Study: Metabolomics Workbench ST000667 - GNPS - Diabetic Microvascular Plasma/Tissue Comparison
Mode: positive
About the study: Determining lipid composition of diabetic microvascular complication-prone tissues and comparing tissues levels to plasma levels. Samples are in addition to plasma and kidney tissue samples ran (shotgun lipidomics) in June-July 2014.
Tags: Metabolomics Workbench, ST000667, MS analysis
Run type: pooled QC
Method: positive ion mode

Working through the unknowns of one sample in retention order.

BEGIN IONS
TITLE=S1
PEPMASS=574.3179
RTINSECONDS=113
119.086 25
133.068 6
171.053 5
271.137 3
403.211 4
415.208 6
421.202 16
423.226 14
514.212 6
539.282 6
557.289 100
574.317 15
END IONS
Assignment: Low-mass fragments fit 119.086 C9H11+. No confident formula. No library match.

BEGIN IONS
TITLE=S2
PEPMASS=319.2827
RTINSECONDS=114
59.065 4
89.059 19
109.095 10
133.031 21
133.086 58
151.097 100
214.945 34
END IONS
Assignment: Likely formula C18H38O4 ([M+H]+, ion C18H39O4+). Class: Organooxygen compounds. Estimated probability 0.95.
Possible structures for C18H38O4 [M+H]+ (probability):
Triethylene Glycol Monododecyl Ether, CCCCCCCCCCCCOCCOCCOCCO: 30%
something else: 70%
Annotated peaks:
151.097 C6H15O4+

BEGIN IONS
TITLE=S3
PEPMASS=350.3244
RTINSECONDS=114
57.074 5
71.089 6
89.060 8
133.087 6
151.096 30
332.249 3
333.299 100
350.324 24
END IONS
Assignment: Likely formula C19H40O4 ([M+NH4]+, ion C19H44NO4+). Class: Organooxygen compounds. Estimated probability 0.71.
Possible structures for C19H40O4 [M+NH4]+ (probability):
2-[2-(2-tridecoxyethoxy)ethoxy]ethanol, CCCCCCCCCCCCCOCCOCCOCCO: 17%
2-[2-[2-(11-methyldodecoxy)ethoxy]ethoxy]ethanol, CC(C)CCCCCCCCCCOCCOCCOCCO: 5%
something else: 78%
Annotated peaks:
350.324 C19H44NO4+ (precursor)
333.299 C19H41O4+
151.096 C6H15O4+

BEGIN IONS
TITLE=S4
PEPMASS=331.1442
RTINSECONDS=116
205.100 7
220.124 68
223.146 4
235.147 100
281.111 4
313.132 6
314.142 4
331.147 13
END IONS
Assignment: Formula candidates: C18H23N2O2S+ (score 0.09, explains 70%). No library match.

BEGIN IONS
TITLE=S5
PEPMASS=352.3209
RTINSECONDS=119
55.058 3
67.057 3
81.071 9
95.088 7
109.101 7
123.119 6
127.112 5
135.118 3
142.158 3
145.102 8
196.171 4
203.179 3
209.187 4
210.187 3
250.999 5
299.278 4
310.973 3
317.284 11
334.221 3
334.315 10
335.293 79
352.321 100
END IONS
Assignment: Composition C22H42NO2+; not identified further. A better scan would help confirm this. Estimated probability 0.97.
Annotated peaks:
352.321 C22H42NO2+ (precursor)
335.293 C22H39O2+
317.284 C22H37O+
196.171 C12H22NO+
145.102 C11H13+
142.158 C9H20N+
127.112 C8H15O+
109.101 C8H13+

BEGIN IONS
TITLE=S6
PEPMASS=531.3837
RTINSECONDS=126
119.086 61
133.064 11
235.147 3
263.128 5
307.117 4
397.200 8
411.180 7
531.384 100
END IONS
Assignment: Likely formula C27H56O8 ([M+Na]+, ion C27H56NaO8+). Class: Organooxygen compounds. This ion alone may not settle the call. Estimated probability 0.86.
Annotated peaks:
531.384 C27H56NaO8+ (precursor)
133.064 C9H9O+
119.086 C9H11+

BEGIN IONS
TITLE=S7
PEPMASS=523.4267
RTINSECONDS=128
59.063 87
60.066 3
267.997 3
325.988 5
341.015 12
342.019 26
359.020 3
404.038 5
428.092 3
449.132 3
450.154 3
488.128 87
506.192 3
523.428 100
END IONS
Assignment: Ion formula probably C27H59N2O7+. This ion alone may not settle the call.

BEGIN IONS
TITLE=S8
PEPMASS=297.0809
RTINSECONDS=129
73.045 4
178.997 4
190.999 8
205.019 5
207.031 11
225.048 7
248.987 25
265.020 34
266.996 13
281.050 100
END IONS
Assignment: Likely siloxane background ion. Estimated probability 0.95.

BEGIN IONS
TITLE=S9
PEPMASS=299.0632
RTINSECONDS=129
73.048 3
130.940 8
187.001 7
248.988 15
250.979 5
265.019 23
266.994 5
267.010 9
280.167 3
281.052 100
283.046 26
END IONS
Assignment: Likely siloxane background ion. Estimated probability 0.95.

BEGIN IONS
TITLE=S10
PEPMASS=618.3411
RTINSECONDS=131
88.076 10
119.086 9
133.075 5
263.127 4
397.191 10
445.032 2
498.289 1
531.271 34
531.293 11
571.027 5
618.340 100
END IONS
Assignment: Low-mass fragments fit 119.086 C9H11+, 88.076 C4H10NO+. No confident formula. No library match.

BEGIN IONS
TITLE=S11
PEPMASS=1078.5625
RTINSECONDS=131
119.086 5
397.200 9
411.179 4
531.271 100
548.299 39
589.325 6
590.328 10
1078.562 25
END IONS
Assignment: Ion formula probably C66H80NO12+. This ion alone may not settle the call. Much of the strong signal is not assigned to this ion.

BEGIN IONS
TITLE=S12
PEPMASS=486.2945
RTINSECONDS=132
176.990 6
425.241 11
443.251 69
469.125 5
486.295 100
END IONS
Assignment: Likely the lipid LPE O-18:2 (C23H46NO6P, [M+Na]+). Estimated probability 0.87.
Annotated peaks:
486.295 C23H46NNaO6P+ (precursor)
443.251 C21H41NaO6P+
425.241 C21H39NaO5P+

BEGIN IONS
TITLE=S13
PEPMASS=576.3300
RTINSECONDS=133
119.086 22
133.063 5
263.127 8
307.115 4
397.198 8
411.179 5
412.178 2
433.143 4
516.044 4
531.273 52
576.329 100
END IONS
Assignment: Precursor loses C2H7N to 531.273. Low-mass fragments fit 119.086 C9H11+. No confident formula. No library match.

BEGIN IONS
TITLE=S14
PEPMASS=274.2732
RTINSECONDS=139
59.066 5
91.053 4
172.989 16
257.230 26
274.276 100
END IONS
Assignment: Ion formula probably C16H36NO2+.

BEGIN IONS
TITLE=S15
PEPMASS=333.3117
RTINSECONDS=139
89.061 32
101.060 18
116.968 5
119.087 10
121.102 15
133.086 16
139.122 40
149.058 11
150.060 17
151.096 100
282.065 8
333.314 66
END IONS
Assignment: Low-mass fragments fit 133.086 C6H13O3+, 121.102 C9H13+, 101.060 C5H9O2+. No confident formula. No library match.

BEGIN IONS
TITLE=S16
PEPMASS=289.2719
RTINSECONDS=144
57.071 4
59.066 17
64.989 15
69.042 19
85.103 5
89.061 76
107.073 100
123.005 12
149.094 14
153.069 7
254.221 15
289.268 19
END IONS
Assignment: Ion formula probably C17H37O3+. This spectrum alone may not be enough to confirm it.

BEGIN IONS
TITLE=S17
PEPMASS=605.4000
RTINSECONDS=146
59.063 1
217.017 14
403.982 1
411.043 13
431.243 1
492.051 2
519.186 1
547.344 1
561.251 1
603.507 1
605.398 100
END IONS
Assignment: Composition C30H62KO9+; not identified further. This ion alone may not settle the call.

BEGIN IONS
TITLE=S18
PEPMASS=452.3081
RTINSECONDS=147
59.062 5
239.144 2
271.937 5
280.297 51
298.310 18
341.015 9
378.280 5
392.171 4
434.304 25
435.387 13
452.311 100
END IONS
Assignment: Ion formula probably C22H47NO6P+. A better scan would help confirm this.

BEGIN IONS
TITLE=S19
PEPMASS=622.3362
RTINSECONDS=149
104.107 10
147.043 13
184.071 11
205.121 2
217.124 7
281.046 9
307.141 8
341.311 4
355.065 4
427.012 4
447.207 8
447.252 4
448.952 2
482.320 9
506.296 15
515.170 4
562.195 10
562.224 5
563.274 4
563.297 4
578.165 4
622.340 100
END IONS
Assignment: Low-mass fragments fit 104.107 C5H14NO+. No confident formula. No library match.

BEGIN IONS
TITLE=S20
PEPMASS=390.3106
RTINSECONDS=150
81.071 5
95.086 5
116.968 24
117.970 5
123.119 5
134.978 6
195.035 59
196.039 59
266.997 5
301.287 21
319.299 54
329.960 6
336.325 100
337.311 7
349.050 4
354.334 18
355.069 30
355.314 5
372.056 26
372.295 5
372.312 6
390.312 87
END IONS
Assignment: Precursor loses HCl to 354.334. Low-mass fragments fit 95.086 C7H11+. No confident formula. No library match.

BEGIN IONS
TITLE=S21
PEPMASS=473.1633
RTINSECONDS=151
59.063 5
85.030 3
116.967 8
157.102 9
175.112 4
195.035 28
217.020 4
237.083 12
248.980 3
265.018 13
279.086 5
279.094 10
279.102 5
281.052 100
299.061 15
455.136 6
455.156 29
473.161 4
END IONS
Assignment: Precursor loses H2O to 455.156. Low-mass fragments fit 157.102 C12H13+. No confident formula. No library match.

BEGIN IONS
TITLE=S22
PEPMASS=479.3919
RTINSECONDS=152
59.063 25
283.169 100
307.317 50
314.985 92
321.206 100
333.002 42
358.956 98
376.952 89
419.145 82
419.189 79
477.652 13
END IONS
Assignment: Composition C26H55O7+; not identified further. This ion alone may not settle the call.
